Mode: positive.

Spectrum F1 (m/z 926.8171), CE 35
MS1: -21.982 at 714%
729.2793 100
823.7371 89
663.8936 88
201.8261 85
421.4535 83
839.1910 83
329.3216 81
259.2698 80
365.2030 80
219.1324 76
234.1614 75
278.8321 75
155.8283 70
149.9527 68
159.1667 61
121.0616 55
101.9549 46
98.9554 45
Tentative composition C59H108NO6+. Some main peaks are unassigned, so the spectrum may be mixed. Retention time: 900 s.

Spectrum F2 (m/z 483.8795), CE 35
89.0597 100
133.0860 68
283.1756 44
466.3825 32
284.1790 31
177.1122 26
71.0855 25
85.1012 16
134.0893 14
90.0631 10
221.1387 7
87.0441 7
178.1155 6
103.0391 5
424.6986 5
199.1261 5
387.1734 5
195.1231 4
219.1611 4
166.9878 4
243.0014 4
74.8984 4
Fragments with one fitting formula: 103.0391 C4H7O3+, 89.0597 C4H9O2+, 87.0441 C4H7O2+, 85.1012 C6H13+, 71.0855 C5H11+. The spectrum may be mixed. Retention time: 900 s.

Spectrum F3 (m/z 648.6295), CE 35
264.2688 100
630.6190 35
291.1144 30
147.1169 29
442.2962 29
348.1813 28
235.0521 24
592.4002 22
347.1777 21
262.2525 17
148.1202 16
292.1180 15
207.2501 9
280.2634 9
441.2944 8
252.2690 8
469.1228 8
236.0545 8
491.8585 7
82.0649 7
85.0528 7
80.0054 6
Likely formula C42H81NO3 ([M+H]+, ion C42H82NO3+). The spectrum may be mixed. Retention time: 900 s.

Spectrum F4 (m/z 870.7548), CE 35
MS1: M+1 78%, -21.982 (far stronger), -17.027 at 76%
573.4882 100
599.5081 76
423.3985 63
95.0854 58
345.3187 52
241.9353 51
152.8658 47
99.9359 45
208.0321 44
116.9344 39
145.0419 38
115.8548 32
Ion formula C53H101NNaO6+; adduct and structure open. Another ion of the same compound would help confirm this. Retention time: 900 s.

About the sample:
Organism: Homo sapiens
Mass spectrometer: Obitrap ID-X Tribrid
Material: tibial bone
Time: 2-10 days (fresh, pre-placement)
Decomposition stage: Fresh
Method: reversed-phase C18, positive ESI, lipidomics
Clinical group: deceased body donor
Data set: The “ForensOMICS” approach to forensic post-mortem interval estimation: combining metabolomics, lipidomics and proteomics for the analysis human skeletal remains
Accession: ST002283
